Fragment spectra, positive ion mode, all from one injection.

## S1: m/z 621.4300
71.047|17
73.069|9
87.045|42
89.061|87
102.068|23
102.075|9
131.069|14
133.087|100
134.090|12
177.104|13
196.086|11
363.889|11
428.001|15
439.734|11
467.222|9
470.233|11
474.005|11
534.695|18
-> Fragments with one fitting formula: 133.087 C6H13O3+, 87.045 C4H7O2+. Possible markers: 133.087 (polyethylene glycol unit). Observed at 3.8 min.

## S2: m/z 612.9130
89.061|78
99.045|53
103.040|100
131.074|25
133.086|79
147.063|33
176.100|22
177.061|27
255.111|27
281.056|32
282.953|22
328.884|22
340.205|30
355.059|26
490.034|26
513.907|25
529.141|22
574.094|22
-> Fragments with one fitting formula: 133.086 C6H13O3+, 99.045 C5H7O2+, 89.061 C4H9O2+. Possible markers: 133.086 (polyethylene glycol unit), 89.061 (polyethylene glycol unit). Observed at 3.8 min.

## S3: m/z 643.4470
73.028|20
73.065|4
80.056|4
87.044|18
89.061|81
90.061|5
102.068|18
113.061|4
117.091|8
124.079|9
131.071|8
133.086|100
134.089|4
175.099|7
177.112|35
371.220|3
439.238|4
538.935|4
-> Fragments with one fitting formula: 133.086 C6H13O3+, 131.071 C6H11O3+, 117.091 C6H13O2+, 89.061 C4H9O2+, 87.044 C4H7O2+. Possible markers: 133.086 (polyethylene glycol unit), 89.061 (polyethylene glycol unit). Observed at 3.8 min.

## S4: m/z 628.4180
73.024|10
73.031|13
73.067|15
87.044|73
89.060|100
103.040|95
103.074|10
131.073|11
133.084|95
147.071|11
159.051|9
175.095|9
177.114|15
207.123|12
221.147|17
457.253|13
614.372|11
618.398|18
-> Fragments with one fitting formula: 89.060 C4H9O2+, 87.044 C4H7O2+. Possible markers: 89.060 (polyethylene glycol unit). Observed at 3.8 min.

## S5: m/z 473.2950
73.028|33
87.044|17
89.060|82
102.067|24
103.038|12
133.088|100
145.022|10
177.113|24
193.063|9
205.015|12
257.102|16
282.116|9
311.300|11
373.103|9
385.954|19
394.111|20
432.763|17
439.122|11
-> Fragments with one fitting formula: 89.060 C4H9O2+, 87.044 C4H7O2+, 73.028 C3H5O2+. Possible markers: 89.060 (polyethylene glycol unit). Observed at 3.9 min.

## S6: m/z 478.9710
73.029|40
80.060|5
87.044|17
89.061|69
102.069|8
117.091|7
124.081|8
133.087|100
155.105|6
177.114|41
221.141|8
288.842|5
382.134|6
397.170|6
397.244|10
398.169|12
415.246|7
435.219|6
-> Fragments with one fitting formula: 87.044 C4H7O2+, 73.029 C3H5O2+. Observed at 3.9 min.

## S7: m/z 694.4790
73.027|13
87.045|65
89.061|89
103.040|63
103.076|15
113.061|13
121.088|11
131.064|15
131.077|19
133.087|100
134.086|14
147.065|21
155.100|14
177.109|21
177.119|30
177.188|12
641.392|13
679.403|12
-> Fragments with one fitting formula: 103.076 C5H11O2+, 87.045 C4H7O2+. Observed at 3.9 min.

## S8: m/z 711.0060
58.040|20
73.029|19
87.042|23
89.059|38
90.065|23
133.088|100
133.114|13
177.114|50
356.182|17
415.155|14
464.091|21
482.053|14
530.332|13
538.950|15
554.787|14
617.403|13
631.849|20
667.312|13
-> Fragments with one fitting formula: 89.059 C4H9O2+, 73.029 C3H5O2+. Possible markers: 89.059 (polyethylene glycol unit). Observed at 3.9 min.

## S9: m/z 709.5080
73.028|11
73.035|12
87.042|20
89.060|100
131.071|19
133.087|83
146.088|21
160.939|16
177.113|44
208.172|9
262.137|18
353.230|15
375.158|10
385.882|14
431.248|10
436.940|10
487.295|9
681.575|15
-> Fragments with one fitting formula: 131.071 C6H11O3+, 89.060 C4H9O2+, 73.028 C3H5O2+. Possible markers: 89.060 (polyethylene glycol unit). Observed at 3.9 min.

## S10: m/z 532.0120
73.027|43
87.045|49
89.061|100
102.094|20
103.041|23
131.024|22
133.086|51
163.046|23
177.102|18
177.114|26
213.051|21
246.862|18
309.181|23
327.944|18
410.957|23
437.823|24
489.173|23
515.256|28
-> Fragments with one fitting formula: 133.086 C6H13O3+, 87.045 C4H7O2+. Possible markers: 133.086 (polyethylene glycol unit). Observed at 4.0 min.

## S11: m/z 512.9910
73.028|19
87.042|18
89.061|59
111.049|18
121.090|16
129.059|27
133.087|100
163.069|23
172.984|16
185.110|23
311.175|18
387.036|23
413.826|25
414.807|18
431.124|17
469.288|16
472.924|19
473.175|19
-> Fragments with one fitting formula: 133.087 C6H13O3+, 89.061 C4H9O2+, 73.028 C3H5O2+. Possible markers: 133.087 (polyethylene glycol unit), 89.061 (polyethylene glycol unit). Observed at 4.0 min.

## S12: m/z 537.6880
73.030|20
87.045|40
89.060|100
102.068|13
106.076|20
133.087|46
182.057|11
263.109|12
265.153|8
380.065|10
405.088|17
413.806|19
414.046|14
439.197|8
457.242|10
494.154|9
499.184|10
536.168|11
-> Fragments with one fitting formula: 89.060 C4H9O2+. Possible markers: 89.060 (polyethylene glycol unit). Observed at 4.0 min.

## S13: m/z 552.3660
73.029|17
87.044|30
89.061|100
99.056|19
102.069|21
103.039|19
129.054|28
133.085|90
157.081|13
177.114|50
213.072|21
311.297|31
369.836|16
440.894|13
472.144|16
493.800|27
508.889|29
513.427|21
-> Fragments with one fitting formula: 103.039 C4H7O3+, 99.056 C4H7N2O+, 89.061 C4H9O2+, 87.044 C4H7O2+, 73.029 C3H5O2+. Possible markers: 89.061 (polyethylene glycol unit). Observed at 4.0 min.

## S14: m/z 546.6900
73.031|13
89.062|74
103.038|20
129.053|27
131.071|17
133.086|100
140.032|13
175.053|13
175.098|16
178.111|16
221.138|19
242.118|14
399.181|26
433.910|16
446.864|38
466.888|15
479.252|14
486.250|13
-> Fragments with one fitting formula: 131.071 C6H11O3+, 103.038 C4H7O3+. Observed at 4.0 min.

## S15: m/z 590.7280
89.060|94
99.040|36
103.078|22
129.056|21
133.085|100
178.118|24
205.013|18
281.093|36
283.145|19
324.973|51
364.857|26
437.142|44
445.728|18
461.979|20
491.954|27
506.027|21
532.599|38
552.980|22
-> Fragments with one fitting formula: 129.056 C6H9O3+, 89.060 C4H9O2+. Possible markers: 89.060 (polyethylene glycol unit). Observed at 4.0 min.

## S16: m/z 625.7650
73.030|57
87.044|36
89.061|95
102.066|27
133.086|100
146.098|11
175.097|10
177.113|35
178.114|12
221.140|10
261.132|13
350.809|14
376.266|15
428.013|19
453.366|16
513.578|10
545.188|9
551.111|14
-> Fragments with one fitting formula: 133.086 C6H13O3+, 87.044 C4H7O2+. Possible markers: 133.086 (polyethylene glycol unit). Observed at 4.1 min.

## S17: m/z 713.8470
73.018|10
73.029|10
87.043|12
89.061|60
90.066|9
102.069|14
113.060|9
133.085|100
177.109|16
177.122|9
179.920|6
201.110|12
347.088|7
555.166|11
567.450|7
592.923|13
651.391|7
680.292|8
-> Fragments with one fitting formula: 113.060 C6H9O2+, 89.061 C4H9O2+. Possible markers: 89.061 (polyethylene glycol unit). Observed at 4.1 min.

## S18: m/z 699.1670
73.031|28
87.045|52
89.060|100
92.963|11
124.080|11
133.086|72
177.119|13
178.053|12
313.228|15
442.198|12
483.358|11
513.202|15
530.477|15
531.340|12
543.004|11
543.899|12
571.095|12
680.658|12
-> Fragments with one fitting formula: 89.060 C4H9O2+, 87.045 C4H7O2+. Possible markers: 89.060 (polyethylene glycol unit). Observed at 4.1 min.

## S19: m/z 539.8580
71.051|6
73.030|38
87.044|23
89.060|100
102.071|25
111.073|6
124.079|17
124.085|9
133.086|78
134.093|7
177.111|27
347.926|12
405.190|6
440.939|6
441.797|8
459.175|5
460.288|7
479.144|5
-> Fragments with one fitting formula: 89.060 C4H9O2+, 87.044 C4H7O2+. Possible markers: 89.060 (polyethylene glycol unit). Observed at 4.1 min.

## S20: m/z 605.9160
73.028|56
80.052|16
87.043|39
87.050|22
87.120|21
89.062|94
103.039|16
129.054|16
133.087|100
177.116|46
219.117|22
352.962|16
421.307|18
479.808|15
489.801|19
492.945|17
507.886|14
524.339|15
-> Fragments with one fitting formula: 133.087 C6H13O3+, 103.039 C4H7O3+, 73.028 C3H5O2+. Possible markers: 133.087 (polyethylene glycol unit). Observed at 4.2 min.

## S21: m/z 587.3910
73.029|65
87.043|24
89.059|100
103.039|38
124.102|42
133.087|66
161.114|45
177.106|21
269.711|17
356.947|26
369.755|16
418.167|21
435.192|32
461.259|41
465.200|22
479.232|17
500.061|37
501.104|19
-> Fragments with one fitting formula: 133.087 C6H13O3+, 103.039 C4H7O3+, 89.059 C4H9O2+, 73.029 C3H5O2+. Possible markers: 133.087 (polyethylene glycol unit), 89.059 (polyethylene glycol unit). Observed at 4.2 min.

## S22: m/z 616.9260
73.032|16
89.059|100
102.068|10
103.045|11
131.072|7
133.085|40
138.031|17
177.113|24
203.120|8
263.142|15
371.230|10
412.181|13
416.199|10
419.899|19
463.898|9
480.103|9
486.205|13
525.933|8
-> Fragments with one fitting formula: 89.059 C4H9O2+. Possible markers: 89.059 (polyethylene glycol unit). Observed at 4.2 min.

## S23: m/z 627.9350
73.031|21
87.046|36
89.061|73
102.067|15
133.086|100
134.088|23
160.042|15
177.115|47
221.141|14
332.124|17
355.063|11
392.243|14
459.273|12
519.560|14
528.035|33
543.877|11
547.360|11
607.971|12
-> Fragments with one fitting formula: 133.086 C6H13O3+. Possible markers: 133.086 (polyethylene glycol unit). Observed at 4.2 min.

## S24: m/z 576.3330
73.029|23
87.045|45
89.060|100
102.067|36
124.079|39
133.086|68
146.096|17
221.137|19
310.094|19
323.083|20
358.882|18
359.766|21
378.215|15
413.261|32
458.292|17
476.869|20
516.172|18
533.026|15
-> Fragments with one fitting formula: 89.060 C4H9O2+, 73.029 C3H5O2+. Possible markers: 89.060 (polyethylene glycol unit). Observed at 4.2 min.

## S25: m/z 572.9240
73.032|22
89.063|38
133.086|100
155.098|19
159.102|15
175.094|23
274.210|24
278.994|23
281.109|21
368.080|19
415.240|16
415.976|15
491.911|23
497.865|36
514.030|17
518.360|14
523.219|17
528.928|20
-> Fragments with one fitting formula: 133.086 C6H13O3+. Possible markers: 133.086 (polyethylene glycol unit). Observed at 4.3 min.

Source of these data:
Source given for the study: Lecanicillium psalliotae
Instrument: Xevo TQ MS
Study design: Pure cultures of the hyperparasitic fungus Lecanicillium psalliotae were grown on different solid substrates (oats, brown rice, white rice, coffee) to compare their metabolite profiles. Runs include blanks and a pooled QC.
Sample: strain: H35
Study: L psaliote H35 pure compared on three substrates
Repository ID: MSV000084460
